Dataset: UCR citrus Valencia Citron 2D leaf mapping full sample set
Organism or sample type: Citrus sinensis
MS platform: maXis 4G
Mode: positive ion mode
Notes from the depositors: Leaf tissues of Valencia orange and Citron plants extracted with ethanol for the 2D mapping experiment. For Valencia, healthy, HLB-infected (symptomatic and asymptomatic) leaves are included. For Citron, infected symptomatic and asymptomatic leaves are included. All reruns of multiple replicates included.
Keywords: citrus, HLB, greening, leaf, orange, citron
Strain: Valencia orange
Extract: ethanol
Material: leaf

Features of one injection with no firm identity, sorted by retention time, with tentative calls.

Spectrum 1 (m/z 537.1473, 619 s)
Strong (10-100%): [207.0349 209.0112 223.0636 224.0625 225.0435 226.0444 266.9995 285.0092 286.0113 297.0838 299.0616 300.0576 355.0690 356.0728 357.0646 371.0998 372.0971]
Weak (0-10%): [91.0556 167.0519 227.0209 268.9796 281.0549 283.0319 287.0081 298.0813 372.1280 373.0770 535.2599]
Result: Reads as siloxane background ion. Estimated probability 0.95.

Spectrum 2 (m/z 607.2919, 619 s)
Strong (10-100%): [447.2268 461.2320 [C30H29N4O+] 506.2294 [C33H32NO4+] 533.2521 [C33H33N4O3+ (C3H6O2 lost)] 535.2682 [C33H35N4O3+ (C3H4O2 lost)] 607.2922 [C36H39N4O5+ precursor]]
Weak (0-10%): [83.0459 151.0701 [C4H11N2O4+] 281.0158 326.1458 392.2039 403.2005 [C25H27N2O3+] 405.2081 431.1901 433.2044 [C28H25N4O+] 446.2471 [C32H32NO+] 448.2148 459.1895 [C27H27N2O5+] 460.2213 [C27H30N3O4+] 461.1857 463.2264 [C32H31O3+] 474.2432 [C33H32NO2+] 489.2741 506.2722 519.2528 534.2826 536.2717 575.8864]
Result: Ion formula probably C36H39N4O5+. This scan alone may not settle the call. Estimated probability 0.77.
Possible structures for C36H38N4O5 [M+H]+ (probability): 15% C=CC1=C(C)C2=NC1=CC1=NC(=CC3=NC(=Cc4[nH]c(c(=C(C)O)c4C)=C2)C(C)=C3CCC(=O)OC)C(CCC(=O)OC)=C1C; 13% C=CC1=C(C)C2=NC1=Cc1[nH]c(c(=C(C)O)c1C)=CC1=NC(=CC3=NC(=C2)C(C)=C3CCC(=O)OC)C(CCC(=O)OC)=C1C; 8% C=Cc1c(C)c2cc3[nH]c(c(C)c3C=C)c(=O)c3nc(cc4[nH]c(cc1[nH]2)c(C)c4CCC(=O)OC)C(CCC(=O)OC)=C3C; 7% C=Cc1c(C)c2cc3nc(cc4[nH]c(cc5nc(cc1[nH]2)C1(C)OC51C=C)c(C)c4CCC(=O)OC)C(CCC(=O)OC)=C3C; 4% C=CC1=C(C)C2=NC1=CC1=C(O)C(C)(C=C)C(=CC3=NC(=CC4=NC(=C2)C(C)=C4CCC(=O)OC)C(CCC(=O)OC)=C3C)N1; 53% not listed

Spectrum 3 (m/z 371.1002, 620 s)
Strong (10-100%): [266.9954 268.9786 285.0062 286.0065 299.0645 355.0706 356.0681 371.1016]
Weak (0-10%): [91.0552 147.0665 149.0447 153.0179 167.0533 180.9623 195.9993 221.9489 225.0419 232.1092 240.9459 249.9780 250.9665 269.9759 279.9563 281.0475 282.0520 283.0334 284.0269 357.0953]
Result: Reads as siloxane background ion. Estimated probability 0.95.

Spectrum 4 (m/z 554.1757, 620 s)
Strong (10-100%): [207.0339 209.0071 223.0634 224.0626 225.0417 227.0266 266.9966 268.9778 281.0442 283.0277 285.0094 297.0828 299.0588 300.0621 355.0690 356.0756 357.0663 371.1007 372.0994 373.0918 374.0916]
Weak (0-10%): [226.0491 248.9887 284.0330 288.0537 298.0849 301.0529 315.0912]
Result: Reads as siloxane background ion. Estimated probability 0.95.

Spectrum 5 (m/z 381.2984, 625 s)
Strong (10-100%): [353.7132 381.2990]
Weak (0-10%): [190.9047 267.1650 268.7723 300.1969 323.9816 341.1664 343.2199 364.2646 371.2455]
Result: Ion formula probably C21H42NaO4+. This scan alone may not settle the call.

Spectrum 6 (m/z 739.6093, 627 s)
Strong (10-100%): [381.3019 [C23H41O4+] 382.3034 598.2802]
Weak (0-10%): [255.1620 362.1189 385.8221 433.9526 557.1129 612.1873 707.0294 737.4442]
Result: A weak lead: MG 18:0, C21H42O4, [2M+Na]+. Another ion of the same compound would help confirm this. Estimated probability 0.54.

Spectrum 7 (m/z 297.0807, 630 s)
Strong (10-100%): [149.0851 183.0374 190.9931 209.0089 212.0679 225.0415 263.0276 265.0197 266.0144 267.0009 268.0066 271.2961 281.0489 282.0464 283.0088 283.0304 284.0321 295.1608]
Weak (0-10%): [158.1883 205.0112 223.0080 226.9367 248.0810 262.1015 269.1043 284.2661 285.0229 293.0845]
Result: Reads as siloxane background ion. This scan alone may not settle the call. Estimated probability 0.93.

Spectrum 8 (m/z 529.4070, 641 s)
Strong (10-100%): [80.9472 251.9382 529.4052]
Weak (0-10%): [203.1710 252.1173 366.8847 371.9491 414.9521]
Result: Ion formula probably C28H58NaO7+. Another ion of the same compound would help confirm this.

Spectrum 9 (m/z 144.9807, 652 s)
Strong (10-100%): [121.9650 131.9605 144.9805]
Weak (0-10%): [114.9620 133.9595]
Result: Reads as inorganic or metal-containing ion. Estimated probability 0.80.

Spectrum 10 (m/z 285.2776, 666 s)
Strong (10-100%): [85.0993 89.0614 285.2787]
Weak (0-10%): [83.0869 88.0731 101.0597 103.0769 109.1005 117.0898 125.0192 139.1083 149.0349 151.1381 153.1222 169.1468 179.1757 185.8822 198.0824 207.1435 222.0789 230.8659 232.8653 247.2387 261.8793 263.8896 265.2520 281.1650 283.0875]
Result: Composition C18H37O2+; not identified further.

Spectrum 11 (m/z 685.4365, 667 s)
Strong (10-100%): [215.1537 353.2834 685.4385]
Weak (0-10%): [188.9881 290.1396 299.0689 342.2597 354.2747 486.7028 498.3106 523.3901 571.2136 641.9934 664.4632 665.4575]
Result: Ion formula probably C42H63NaO4P+. Another ion of the same compound would help confirm this.

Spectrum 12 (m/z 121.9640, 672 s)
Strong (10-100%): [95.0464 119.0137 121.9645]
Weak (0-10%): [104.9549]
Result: Reads as inorganic or metal-containing ion. This scan alone may not settle the call. Estimated probability 0.56.

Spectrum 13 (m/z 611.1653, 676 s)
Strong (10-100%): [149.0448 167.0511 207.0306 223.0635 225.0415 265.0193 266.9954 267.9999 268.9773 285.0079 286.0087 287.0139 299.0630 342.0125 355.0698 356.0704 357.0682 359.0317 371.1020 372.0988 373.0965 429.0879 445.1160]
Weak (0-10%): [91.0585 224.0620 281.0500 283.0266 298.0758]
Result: Reads as siloxane background ion. Estimated probability 0.95.

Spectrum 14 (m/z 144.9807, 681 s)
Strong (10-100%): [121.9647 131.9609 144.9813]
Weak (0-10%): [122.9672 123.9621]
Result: Reads as inorganic or metal-containing ion. Estimated probability 0.80.

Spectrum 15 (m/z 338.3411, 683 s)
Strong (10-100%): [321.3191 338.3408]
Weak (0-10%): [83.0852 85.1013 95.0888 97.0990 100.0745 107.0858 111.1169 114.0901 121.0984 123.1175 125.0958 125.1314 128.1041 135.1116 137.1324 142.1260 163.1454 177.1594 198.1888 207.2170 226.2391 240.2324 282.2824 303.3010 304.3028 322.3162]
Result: Composition C22H44NO+; not identified further.

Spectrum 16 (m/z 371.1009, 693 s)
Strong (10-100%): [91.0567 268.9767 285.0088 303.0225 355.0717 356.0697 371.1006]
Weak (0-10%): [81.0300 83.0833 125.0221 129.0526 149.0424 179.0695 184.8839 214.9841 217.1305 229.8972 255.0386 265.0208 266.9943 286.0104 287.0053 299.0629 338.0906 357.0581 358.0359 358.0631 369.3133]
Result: Reads as siloxane background ion. Estimated probability 0.95.

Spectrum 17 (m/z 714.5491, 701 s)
Strong (10-100%): [81.0313 234.2271 250.2525 [C17H32N+] 254.9906 262.2543 [C18H32N+] 263.2509 275.9218 280.2705 485.7805 504.4649 [C29H62NO5+] 516.4739 [C34H62NO2+] 534.4875 [C34H64NO3+] 535.4932 536.5051 [C34H66NO3+] 696.5439 [C40H74NO8+ (H2O lost)] 697.4872 697.5392 698.5790]
Weak (0-10%): [142.1225 [C8H16NO+] 252.2470 254.2443 272.2593 [C16H34NO2+] 457.8231 517.4796 534.9718 545.2580 696.6266 698.5386]
Result: Probably HexCer 34:2;O3, C40H75NO9, as [M+H]+. Estimated probability 0.75.

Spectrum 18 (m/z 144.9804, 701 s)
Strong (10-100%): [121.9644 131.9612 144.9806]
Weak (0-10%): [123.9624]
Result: Reads as inorganic or metal-containing ion. Estimated probability 0.80.

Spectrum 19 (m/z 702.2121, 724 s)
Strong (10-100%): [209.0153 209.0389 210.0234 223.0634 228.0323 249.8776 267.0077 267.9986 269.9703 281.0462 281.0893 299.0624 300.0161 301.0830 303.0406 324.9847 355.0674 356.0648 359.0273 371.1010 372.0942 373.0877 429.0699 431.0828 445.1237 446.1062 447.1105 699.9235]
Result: Reads as siloxane background ion. This scan alone may not settle the call. Estimated probability 0.93.
